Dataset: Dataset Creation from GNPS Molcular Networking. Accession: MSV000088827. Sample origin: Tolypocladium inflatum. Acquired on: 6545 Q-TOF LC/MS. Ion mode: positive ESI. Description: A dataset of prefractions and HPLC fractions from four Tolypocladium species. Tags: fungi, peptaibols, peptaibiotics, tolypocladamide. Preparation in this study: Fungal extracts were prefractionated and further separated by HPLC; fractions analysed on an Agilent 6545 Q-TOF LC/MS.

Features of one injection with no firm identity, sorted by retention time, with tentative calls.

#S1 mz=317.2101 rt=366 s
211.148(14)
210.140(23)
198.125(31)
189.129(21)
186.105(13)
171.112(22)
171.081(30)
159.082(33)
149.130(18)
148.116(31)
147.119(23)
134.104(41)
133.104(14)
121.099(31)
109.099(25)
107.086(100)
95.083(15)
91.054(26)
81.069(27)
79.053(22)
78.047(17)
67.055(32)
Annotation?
Ion C20H29O3+, likely [M+H]+ of C20H28O3; structure open.

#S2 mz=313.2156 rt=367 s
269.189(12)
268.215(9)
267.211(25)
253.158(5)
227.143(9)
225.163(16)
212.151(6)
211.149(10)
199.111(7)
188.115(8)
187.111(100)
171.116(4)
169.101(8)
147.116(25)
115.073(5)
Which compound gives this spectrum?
Ion C21H29O2+, likely [M+H]+ of C21H28O2; structure open. (p = 0.84).
Annotated peaks: 269.189: C19H25O+ (loss of C2H4O) | 267.211: C20H27+ (loss of CH2O2) | 253.158: C18H21O+ (loss of C3H8O) | 227.143: C16H19O+ (loss of C5H10O) | 225.163: C17H21+ (loss of C4H8O2) | 211.149: C16H19+ | 199.111: C14H15O+ | 187.111: C13H15O+ | 171.116: C13H15+ | 169.101: C13H13+ | 147.116: C11H15+

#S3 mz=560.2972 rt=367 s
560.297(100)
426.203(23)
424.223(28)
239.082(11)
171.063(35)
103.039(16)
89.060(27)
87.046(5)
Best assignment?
Fragments with one fitting formula: 103.039 C4H7O3+, 89.060 C4H9O2+.

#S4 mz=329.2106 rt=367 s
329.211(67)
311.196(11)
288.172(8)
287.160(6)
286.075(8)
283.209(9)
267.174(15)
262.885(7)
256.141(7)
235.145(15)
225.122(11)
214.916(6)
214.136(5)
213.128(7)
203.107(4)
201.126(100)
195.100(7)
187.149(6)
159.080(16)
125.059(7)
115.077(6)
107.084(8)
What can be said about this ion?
Ion C21H29O3+, likely [M+H]+ of C21H28O3; structure open. (p = 0.77).
Candidates for C21H28O3 [M+H]+, with the chance of each: Cc1c(C(C)C)ccc2c1C(=O)CC1C(C)(C(=O)O)CCCC21C, p=0.15 | none of these, p=0.85
Annotated peaks: 329.211: precursor | 267.174: C19H23O+ (loss of C2H6O2) | 213.128: C15H17O+ | 203.107: C13H15O2+ | 201.126: C14H17O+ | 159.080: C11H11O+ | 125.059: C7H9O2+

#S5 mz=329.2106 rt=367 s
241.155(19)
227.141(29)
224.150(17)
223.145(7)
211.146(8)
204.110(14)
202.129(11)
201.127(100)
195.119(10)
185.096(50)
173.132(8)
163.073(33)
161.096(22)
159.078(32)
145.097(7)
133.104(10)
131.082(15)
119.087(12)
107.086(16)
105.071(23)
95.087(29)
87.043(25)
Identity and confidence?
Ion C21H29O3+, likely [M+H]+ of C21H28O3; structure open.

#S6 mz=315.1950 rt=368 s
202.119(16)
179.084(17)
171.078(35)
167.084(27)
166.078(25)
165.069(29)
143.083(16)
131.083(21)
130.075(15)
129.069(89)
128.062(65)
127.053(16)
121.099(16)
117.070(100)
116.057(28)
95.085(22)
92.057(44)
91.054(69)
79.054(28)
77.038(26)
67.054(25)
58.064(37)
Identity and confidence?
Ion C20H27O3+, likely [M+H]+ of C20H26O3; structure open. (p = 0.86).
Annotated peaks: 166.078: C13H10+• | 165.069: C13H9+ | 129.069: C10H9+ | 128.062: C10H8+• | 127.053: C10H7+ | 117.070: C9H9+ | 95.085: C7H11+ | 91.054: C7H7+ | 79.054: C6H7+ | 77.038: C6H5+ | 67.054: C5H7+

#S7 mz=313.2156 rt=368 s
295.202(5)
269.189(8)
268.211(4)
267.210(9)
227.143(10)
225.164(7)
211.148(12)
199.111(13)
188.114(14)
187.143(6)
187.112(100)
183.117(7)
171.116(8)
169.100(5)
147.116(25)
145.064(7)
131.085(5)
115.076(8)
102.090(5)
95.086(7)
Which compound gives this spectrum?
Ion C21H29O2+, likely [M+H]+ of C21H28O2; structure open. Class: Prenol lipids. (p = 0.83).
Annotated peaks: 269.189: C19H25O+ (loss of C2H4O) | 267.210: C20H27+ (loss of CH2O2) | 227.143: C16H19O+ (loss of C5H10O) | 225.164: C17H21+ (loss of C4H8O2) | 211.148: C16H19+ | 199.111: C14H15O+ | 187.112: C13H15O+ | 183.117: C14H15+ | 171.116: C13H15+ | 169.100: C13H13+ | 147.116: C11H15+ | 131.085: C10H11+ | 115.076: C6H11O2+ | 95.086: C7H11+

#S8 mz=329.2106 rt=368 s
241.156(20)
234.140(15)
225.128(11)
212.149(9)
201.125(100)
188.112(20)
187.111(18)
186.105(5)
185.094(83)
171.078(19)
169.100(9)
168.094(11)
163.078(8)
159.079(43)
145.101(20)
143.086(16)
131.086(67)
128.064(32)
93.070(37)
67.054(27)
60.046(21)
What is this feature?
The ion is C21H29O3+.

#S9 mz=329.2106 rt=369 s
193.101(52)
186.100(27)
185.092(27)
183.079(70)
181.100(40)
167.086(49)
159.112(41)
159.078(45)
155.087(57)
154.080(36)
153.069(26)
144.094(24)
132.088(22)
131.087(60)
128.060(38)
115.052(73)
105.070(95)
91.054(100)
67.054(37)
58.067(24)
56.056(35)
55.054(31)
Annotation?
The ion is C21H29O3+. Much of the strong signal is not assigned to this ion.

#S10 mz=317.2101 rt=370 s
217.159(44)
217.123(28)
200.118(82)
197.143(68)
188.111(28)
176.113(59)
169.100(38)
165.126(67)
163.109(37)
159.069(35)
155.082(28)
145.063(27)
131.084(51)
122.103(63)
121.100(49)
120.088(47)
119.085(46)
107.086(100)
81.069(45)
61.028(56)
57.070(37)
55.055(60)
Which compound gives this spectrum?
Tentative composition C20H29O3+.

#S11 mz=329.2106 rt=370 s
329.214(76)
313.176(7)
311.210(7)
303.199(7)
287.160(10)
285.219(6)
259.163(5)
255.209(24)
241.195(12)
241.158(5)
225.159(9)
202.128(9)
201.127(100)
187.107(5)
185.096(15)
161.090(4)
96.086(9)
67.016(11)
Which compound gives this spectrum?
Precursor loses C2H2O3 to 255.209. Candidate ion formulas, none certain: C21H29O3+ (42% of fragment height). Under C21H29O3+: peaks explained: 255.209 C19H27+, 241.195 C18H25+, 241.158 C17H21O+, 201.127 C14H17O+, 185.096 C13H13O+.

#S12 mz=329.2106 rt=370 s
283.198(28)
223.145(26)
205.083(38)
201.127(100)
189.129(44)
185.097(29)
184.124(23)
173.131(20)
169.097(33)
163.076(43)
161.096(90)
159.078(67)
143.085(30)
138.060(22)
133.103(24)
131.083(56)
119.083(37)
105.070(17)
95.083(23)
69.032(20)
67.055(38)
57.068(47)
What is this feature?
Ion C21H29O3+, likely [M+H]+ of C21H28O3; structure open.

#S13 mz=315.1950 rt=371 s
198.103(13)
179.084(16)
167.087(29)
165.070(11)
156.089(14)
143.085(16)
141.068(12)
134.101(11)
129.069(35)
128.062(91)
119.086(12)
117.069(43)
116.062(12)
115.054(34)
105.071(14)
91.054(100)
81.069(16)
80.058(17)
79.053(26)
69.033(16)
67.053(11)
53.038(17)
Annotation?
Ion C20H27O3+, likely [M+H]+ of C20H26O3; structure open. (p = 0.86).
Annotated peaks: 198.103: C14H14O+• | 165.070: C13H9+ | 143.085: C11H11+ | 129.069: C10H9+ | 128.062: C10H8+• | 119.086: C9H11+ | 117.069: C9H9+ | 116.062: C9H8+• | 115.054: C9H7+ | 91.054: C7H7+ | 81.069: C6H9+ | 79.053: C6H7+ | 69.033: C4H5O+ | 67.053: C5H7+ | 53.038: C4H5+

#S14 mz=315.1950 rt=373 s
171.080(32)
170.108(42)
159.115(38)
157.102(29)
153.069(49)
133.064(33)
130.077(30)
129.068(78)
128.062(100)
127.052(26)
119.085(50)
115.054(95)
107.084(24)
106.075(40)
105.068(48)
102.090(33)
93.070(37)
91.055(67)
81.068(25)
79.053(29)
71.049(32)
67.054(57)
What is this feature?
Ion C20H27O3+, likely [M+H]+ of C20H26O3; structure open. (p = 0.77).
Annotated peaks: 171.080: C12H11O+ | 157.102: C12H13+ | 153.069: C12H9+ | 133.064: C9H9O+ | 130.077: C10H10+• | 128.062: C10H8+• | 119.085: C9H11+ | 115.054: C9H7+ | 93.070: C7H9+ | 91.055: C7H7+ | 79.053: C6H7+ | 71.049: C4H7O+ | 67.054: C5H7+

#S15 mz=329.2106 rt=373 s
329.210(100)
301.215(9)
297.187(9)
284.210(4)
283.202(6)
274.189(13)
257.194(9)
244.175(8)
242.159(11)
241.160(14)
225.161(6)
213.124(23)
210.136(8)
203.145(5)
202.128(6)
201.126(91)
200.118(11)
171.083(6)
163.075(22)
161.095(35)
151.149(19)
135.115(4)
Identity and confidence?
Ion C21H29O3+, likely [M+H]+ of C21H28O3; structure open. (p = 0.83).
Candidates for C21H28O3 [M+H]+, with the chance of each: CCC1(C(=O)O)CCCC2(C)c3ccc(C(C)C)cc3C(=O)CC12, p=0.29 | Cc1c(C(C)C)ccc2c1C(=O)CC1C(C)(C(=O)O)CCCC21C, p=0.15 | COc1cc2c(cc1C(C)C)C1CC3C(C)(C)CCCC23C(=O)O1, p=0.03 | none of these, p=0.53
Annotated peaks: 329.210: precursor | 301.215: C20H29O2+ (loss of CO) | 241.160: C17H21O+ (loss of C4H8O2) | 201.126: C14H17O+ | 200.118: C14H16O+• | 163.075: C10H11O2+ | 161.095: C11H13O+ | 151.149: C11H19+

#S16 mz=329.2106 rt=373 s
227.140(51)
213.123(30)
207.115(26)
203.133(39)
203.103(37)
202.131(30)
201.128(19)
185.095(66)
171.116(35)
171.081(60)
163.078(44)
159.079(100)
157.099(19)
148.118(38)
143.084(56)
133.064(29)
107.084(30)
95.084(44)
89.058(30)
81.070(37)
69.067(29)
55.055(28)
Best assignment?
The ion is C21H29O3+.

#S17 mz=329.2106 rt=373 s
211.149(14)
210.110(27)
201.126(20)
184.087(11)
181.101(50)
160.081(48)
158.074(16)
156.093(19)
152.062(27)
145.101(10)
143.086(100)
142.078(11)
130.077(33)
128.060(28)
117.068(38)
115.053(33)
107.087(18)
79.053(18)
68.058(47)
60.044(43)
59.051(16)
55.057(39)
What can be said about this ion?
The ion is C21H29O3+. Much of the strong signal is not assigned to this ion.

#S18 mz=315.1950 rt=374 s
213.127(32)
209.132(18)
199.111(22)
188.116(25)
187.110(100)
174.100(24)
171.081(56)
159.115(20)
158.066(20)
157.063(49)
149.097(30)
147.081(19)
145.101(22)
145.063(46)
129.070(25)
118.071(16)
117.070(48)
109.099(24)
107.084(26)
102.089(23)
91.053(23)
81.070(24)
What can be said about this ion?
Likely CC(C)c1ccc2c(c1)C(=O)CC1C(C)(C(=O)O)CCCC21C (C20H26O3, [M+H]+). (p = 0.80).
Candidates for C20H26O3 [M+H]+, with the chance of each: CC(C)c1ccc2c(c1)C(=O)CC1C(C)(C(=O)O)CCCC21C, p=0.80 | none of these, p=0.20
Annotated peaks: 213.127: C15H17O+ | 209.132: C16H17+ | 199.111: C14H15O+ | 171.081: C12H11O+ | 149.097: C10H13O+ | 147.081: C10H11O+ | 145.101: C11H13+ | 129.070: C10H9+ | 117.070: C9H9+ | 107.084: C8H11+ | 91.053: C7H7+ benzyl/tropylium | 81.070: C6H9+

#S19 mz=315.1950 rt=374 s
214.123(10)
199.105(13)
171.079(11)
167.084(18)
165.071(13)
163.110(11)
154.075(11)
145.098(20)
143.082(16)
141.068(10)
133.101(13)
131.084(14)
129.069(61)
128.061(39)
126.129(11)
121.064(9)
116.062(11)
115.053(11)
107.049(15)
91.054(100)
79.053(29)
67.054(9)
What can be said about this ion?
Ion C20H27O3+, likely [M+H]+ of C20H26O3; structure open. (p = 0.74).
Annotated peaks: 165.071: C13H9+ | 133.101: C10H13+ | 129.069: C10H9+ | 128.061: C10H8+• | 121.064: C8H9O+ | 116.062: C9H8+• | 115.053: C9H7+ | 107.049: C7H7O+ | 91.054: C7H7+ | 79.053: C6H7+ | 67.054: C5H7+

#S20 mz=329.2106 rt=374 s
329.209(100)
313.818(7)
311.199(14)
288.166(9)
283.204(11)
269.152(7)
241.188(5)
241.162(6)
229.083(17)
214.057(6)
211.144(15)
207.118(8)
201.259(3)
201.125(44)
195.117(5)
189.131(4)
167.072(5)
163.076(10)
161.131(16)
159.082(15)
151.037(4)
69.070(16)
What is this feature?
The ion is C21H29O3+.

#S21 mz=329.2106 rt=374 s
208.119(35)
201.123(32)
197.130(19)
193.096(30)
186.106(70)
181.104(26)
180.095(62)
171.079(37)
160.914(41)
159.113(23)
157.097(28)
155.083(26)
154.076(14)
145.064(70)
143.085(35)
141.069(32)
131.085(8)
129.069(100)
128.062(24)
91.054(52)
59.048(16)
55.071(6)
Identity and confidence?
The ion is C21H29O3+. Much of the strong signal is not assigned to this ion.

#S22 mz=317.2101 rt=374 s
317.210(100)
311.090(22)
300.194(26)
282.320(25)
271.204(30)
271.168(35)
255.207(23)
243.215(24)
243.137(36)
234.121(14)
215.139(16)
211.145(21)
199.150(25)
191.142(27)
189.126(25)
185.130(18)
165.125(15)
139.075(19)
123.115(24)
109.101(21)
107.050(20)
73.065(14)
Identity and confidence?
The ion is C20H29O3+.
